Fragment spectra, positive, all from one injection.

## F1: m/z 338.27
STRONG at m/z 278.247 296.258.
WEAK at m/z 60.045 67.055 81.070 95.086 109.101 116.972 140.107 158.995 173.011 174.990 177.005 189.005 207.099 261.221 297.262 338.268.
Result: Small ions: 109.101 C8H13+, 95.086 C7H11+, 81.070 C6H9+, 67.055 C5H7+, 60.045 C2H6NO+. RT = 374 s

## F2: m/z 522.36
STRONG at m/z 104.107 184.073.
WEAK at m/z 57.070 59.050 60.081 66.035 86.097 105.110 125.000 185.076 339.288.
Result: Small ions: 104.107 C5H14NO+, 86.097 C5H12N+. RT = 373 s

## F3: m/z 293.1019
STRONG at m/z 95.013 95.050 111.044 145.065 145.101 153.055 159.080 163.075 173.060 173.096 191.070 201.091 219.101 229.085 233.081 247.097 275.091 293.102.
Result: Small ions: 153.055 C8H9O3+, 145.101 C11H13+, 145.065 C10H9O+, 111.044 C6H7O2+, 95.050 C6H7O+, 95.013 C5H3O2+. RT = 377 s

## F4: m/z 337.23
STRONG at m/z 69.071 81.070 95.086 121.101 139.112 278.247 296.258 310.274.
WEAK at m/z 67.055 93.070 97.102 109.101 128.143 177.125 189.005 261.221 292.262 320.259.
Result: Small ions: 139.112 C9H15O+, 128.143 C8H18N+, 121.101 C9H13+, 109.101 C8H13+, 97.102 C7H13+, 95.086 C7H11+, 93.070 C7H9+, 81.070 C6H9+. RT = 372 s

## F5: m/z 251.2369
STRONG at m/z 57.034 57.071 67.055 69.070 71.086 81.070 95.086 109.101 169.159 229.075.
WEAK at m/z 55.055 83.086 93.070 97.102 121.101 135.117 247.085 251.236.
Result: Small ions: 135.117 C10H15+, 121.101 C9H13+, 109.101 C8H13+, 97.102 C7H13+, 95.086 C7H11+, 93.070 C7H9+, 83.086 C6H11+, 81.070 C6H9+, 71.086 C5H11+, 69.070 C5H9+, 67.055 C5H7+. RT = 376 s

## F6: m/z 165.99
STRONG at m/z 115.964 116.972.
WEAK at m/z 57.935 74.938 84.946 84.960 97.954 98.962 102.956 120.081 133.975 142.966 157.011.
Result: Reads as inorganic or metal-containing ion. Estimated probability 0.80. RT = 357 s

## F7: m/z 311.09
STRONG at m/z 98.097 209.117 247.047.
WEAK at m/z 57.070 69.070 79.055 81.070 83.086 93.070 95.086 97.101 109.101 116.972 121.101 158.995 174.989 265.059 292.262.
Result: Small ions: 121.101 C9H13+, 98.097 C6H12N+, 97.101 C7H13+, 95.086 C7H11+, 93.070 C7H9+, 83.086 C6H11+, 81.070 C6H9+, 79.055 C6H7+, 69.070 C5H9+, 57.070 C4H9+. RT = 372 s

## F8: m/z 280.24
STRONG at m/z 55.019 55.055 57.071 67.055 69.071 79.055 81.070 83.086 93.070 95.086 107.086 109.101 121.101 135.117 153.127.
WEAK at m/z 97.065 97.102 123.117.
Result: Small ions: 153.127 C10H17O+, 135.117 C10H15+, 123.117 C9H15+, 121.101 C9H13+, 109.101 C8H13+, 107.086 C8H11+, 97.102 C7H13+, 97.065 C6H9O+, 95.086 C7H11+, 93.070 C7H9+, 83.086 C6H11+, 81.070 C6H9+, 79.055 C6H7+, 69.071 C5H9+. RT = 378 s

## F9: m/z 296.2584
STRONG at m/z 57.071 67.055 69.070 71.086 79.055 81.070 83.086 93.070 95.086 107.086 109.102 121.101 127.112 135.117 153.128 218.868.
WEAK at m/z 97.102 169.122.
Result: Small ions: 153.128 C10H17O+, 135.117 C10H15+, 127.112 C8H15O+, 121.101 C9H13+, 109.102 C8H13+, 107.086 C8H11+, 97.102 C7H13+, 95.086 C7H11+, 93.070 C7H9+, 83.086 C6H11+, 81.070 C6H9+, 79.055 C6H7+, 71.086 C5H11+, 69.070 C5H9+, 67.055 C5H7+. RT = 356 s

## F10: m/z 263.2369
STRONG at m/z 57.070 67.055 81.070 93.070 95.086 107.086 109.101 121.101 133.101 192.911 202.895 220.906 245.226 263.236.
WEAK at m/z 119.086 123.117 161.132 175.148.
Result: Small ions: 123.117 C9H15+, 121.101 C9H13+, 119.086 C9H11+, 109.101 C8H13+, 107.086 C8H11+, 95.086 C7H11+, 93.070 C7H9+, 81.070 C6H9+, 67.055 C5H7+. RT = 356 s

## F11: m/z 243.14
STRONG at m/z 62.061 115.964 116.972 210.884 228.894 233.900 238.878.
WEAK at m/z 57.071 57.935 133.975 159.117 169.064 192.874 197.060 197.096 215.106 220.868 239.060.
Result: Small ions: 159.117 C12H15+. RT = 368 s

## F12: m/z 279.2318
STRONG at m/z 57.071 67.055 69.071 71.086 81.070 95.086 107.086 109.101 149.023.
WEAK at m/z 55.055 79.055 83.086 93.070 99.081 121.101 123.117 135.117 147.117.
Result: Small ions: 147.117 C11H15+, 135.117 C10H15+, 123.117 C9H15+, 121.101 C9H13+, 109.101 C8H13+, 107.086 C8H11+, 99.081 C6H11O+, 95.086 C7H11+, 93.070 C7H9+, 83.086 C6H11+, 81.070 C6H9+, 79.055 C6H7+, 71.086 C5H11+, 67.055 C5H7+, 55.055 C4H7+. RT = 374 s

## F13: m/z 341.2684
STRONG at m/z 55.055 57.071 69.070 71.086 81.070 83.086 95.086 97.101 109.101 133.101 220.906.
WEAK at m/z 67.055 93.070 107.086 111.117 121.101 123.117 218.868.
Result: Small ions: 133.101 C10H13+, 123.117 C9H15+, 121.101 C9H13+, 111.117 C8H15+, 109.101 C8H13+, 107.086 C8H11+, 97.101 C7H13+, 95.086 C7H11+, 93.070 C7H9+, 83.086 C6H11+, 81.070 C6H9+, 71.086 C5H11+, 69.070 C5H9+, 67.055 C5H7+, 55.055 C4H7+. RT = 358 s

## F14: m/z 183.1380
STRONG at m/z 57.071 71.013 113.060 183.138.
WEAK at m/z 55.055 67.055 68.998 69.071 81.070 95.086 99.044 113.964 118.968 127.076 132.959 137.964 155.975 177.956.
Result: Small ions: 127.076 C7H11O2+, 113.060 C6H9O2+, 99.044 C5H7O2+, 95.086 C7H11+, 81.070 C6H9+, 71.013 C3H3O2+, 69.071 C5H9+. RT = 376 s

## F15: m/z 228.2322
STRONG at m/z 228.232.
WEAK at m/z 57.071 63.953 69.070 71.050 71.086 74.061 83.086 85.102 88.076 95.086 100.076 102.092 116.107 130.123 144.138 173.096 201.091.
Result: Small ions: 130.123 C7H16NO+, 116.107 C6H14NO+, 102.092 C5H12NO+, 100.076 C5H10NO+, 88.076 C4H10NO+, 85.102 C6H13+, 83.086 C6H11+, 74.061 C3H8NO+, 71.086 C5H11+, 69.070 C5H9+. RT = 378 s

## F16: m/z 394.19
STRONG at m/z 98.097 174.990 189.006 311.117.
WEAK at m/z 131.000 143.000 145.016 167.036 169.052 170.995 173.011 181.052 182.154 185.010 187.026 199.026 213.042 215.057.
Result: Reads as metal adduct ion. Estimated probability 0.60. RT = 376 s

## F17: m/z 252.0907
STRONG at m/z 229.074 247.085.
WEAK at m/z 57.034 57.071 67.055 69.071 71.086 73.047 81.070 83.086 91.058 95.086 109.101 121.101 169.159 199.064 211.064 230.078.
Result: Small ions: 109.101 C8H13+, 95.086 C7H11+, 83.086 C6H11+, 81.070 C6H9+, 71.086 C5H11+, 69.071 C5H9+, 67.055 C5H7+. RT = 375 s

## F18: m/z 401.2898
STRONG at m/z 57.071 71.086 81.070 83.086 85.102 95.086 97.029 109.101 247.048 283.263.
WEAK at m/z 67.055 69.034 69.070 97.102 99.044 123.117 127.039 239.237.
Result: Small ions: 127.039 C6H7O3+, 123.117 C9H15+, 109.101 C8H13+, 99.044 C5H7O2+, 97.102 C7H13+, 97.029 C5H5O2+, 95.086 C7H11+, 85.102 C6H13+, 83.086 C6H11+, 81.070 C6H9+, 71.086 C5H11+, 69.070 C5H9+, 69.034 C4H5O+, 67.055 C5H7+. RT = 375 s

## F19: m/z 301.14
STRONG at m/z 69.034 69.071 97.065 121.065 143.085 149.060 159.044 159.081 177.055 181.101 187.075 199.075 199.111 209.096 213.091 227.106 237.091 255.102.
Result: Probably not a sample metabolite as such: calcium adduct ion, CaC10H26N2O4Na+. Estimated probability 0.54. RT = 367 s

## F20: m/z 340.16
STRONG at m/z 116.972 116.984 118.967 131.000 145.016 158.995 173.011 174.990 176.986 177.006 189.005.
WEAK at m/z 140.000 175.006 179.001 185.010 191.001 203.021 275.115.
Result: No confident match or formula. RT = 374 s

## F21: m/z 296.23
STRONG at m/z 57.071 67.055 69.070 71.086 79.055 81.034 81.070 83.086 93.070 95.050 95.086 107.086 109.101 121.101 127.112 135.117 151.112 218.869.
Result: Composition C18H31O3+; not identified further. The selected precursor is its M+1 isotope peak. Estimated probability 0.95. RT = 358 s

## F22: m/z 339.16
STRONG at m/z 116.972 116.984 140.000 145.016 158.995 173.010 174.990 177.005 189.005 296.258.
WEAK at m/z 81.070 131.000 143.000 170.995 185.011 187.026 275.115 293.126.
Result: Small ions: 81.070 C6H9+. RT = 373 s

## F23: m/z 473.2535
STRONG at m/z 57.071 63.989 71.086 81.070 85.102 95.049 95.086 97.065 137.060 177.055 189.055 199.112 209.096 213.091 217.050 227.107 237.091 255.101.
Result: Small ions: 97.065 C6H9O+, 95.086 C7H11+, 95.049 C6H7O+, 85.102 C6H13+, 81.070 C6H9+. RT = 365 s

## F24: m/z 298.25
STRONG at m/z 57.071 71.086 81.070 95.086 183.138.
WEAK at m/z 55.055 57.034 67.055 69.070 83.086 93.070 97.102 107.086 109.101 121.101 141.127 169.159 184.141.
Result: Small ions: 169.159 C11H21O+, 141.127 C9H17O+, 121.101 C9H13+, 109.101 C8H13+, 107.086 C8H11+, 97.102 C7H13+, 95.086 C7H11+, 93.070 C7H9+, 83.086 C6H11+, 81.070 C6H9+, 71.086 C5H11+, 69.070 C5H9+, 67.055 C5H7+. RT = 376 s

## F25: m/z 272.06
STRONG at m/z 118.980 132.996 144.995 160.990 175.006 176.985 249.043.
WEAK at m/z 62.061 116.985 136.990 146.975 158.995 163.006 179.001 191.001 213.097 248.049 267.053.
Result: Probably not a sample metabolite as such: calcium adduct ion, CaC13H14NO3+. Estimated probability 0.66. RT = 372 s

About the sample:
Organism: Euphorbiaceae
Mass spectrometer: Q-Exactive Plus
Preparation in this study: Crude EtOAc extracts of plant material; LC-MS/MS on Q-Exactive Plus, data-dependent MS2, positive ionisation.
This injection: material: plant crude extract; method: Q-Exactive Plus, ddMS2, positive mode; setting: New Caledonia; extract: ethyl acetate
Data set: New Caledonian Euphorbiaceae part2
MassIVE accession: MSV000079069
